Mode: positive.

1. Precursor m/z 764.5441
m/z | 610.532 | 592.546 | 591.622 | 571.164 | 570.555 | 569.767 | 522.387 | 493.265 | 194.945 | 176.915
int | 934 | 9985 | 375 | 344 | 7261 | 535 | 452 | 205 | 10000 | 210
Tentative composition C40H79NO10P+. A better scan would help confirm this. Eluted at 16.3 min.

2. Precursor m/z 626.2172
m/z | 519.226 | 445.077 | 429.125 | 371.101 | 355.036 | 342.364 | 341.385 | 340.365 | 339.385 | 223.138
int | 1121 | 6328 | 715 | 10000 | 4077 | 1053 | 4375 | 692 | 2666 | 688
Likely siloxane background ion. A better scan would help confirm this. Eluted at 16.5 min.

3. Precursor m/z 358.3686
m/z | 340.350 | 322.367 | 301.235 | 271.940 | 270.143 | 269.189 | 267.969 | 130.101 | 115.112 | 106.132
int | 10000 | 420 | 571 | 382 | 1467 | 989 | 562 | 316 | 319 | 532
Composition C22H48NO2+; not identified further. Eluted at 15.9 min.

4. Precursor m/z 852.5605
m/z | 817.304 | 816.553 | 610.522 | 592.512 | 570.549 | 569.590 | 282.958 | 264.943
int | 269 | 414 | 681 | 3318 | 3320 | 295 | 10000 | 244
Tentative composition C43H83NO13P+. A better scan would help confirm this. Eluted at 15.9 min.

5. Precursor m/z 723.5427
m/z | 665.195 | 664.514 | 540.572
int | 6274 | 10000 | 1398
Composition C39H77N2NaO6P+; not identified further. A better scan would help confirm this. Eluted at 16.5 min.

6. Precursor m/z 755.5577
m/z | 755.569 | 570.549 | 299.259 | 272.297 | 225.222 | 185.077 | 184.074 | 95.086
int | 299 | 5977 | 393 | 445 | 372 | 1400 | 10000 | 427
Candidate ion formulas, none certain: C45H75N2O7+ (score 0.22, explains 71%). Eluted at 16.3 min.

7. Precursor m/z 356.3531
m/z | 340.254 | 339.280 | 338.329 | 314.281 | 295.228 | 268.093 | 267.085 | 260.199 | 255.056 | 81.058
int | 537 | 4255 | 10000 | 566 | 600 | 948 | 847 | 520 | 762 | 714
Tentative composition C22H46NO2+. Much of the strong signal is not assigned to this ion. Eluted at 16.1 min.

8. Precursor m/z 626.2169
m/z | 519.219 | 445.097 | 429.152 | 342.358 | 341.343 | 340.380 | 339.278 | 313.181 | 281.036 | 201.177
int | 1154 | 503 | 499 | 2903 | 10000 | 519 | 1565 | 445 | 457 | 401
Likely siloxane background ion. A better scan would help confirm this. Eluted at 16.2 min.

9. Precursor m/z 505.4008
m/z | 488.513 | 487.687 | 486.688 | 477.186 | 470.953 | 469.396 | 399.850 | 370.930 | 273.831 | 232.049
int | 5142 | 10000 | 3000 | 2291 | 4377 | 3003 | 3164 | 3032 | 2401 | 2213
Tentative composition C30H53N2O4+. A better scan would help confirm this. Much of the strong signal is not assigned to this ion. Eluted at 16.0 min.

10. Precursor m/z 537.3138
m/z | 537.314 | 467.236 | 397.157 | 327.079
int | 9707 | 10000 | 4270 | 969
ion | C33H46O4P+ (precursor) | C28H36O4P+ loss of C5H10 | C23H26O4P+ loss of C10H20 | C18H16O4P+
Tentative composition C33H46O4P+. Class: Organic phosphoric acids and derivatives. Eluted at 16.2 min.
Candidates for C33H45O4P [M+H]+, with the chance of each: tris[4-(2-methylbutan-2-yl)phenyl] phosphate, CCC(C)(C)c1ccc(OP(=O)(Oc2ccc(C(C)(C)CC)cc2)Oc2ccc(C(C)(C)CC)cc2)cc1, p=36%; tris[2-(2-methylbutan-2-yl)phenyl] phosphate, CCC(C)(C)c1ccccc1OP(=O)(Oc1ccccc1C(C)(C)CC)Oc1ccccc1C(C)(C)CC, p=10%; tris(2-pentylphenyl) phosphate, CCCCCc1ccccc1OP(=O)(Oc1ccccc1CCCCC)Oc1ccccc1CCCCC, p=4%; tris(4-pentylphenyl) phosphate, CCCCCc1ccc(OP(=O)(Oc2ccc(CCCCC)cc2)Oc2ccc(CCCCC)cc2)cc1, p=4%; not listed, p=46%

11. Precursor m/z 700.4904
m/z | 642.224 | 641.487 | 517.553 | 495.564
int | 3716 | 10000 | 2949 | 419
Tentative composition C36H72NNaO8P+. A better scan would help confirm this. Eluted at 16.1 min.

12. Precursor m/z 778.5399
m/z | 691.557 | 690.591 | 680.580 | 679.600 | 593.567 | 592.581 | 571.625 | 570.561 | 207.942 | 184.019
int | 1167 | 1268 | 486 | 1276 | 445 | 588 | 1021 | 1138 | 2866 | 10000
Tentative composition C44H77NO8P+. Much of the strong signal is not assigned to this ion. Eluted at 16.1 min.

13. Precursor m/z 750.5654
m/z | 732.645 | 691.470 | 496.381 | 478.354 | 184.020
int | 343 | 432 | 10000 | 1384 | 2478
Tentative composition C40H81NO9P+. A better scan would help confirm this. Eluted at 16.0 min.

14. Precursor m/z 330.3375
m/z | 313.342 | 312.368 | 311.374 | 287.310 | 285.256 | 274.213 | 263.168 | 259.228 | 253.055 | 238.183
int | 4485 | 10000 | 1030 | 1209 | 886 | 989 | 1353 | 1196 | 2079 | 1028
Tentative composition C20H44NO2+. Much of the strong signal is not assigned to this ion. Eluted at 16.5 min.

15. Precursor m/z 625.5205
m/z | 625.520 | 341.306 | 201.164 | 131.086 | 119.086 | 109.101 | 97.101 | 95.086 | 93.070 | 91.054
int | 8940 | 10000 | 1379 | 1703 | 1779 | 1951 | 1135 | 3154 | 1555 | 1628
ion | C41H69O4+ (precursor) | C21H41O3+ | C15H21+ | C10H11+ | C9H11+ | C8H13+ | C7H13+ | C7H11+ | C7H9+ | C7H7+
Tentative composition C41H69O4+. Eluted at 16.0 min.

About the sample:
Source: Homo sapiens
Mass spectrometer: LTQ Orbitrap Velos
Time: 48 h
Material: cells
Treatment: viral protein NSP10 plasmid
Strain: HEK293T
Study: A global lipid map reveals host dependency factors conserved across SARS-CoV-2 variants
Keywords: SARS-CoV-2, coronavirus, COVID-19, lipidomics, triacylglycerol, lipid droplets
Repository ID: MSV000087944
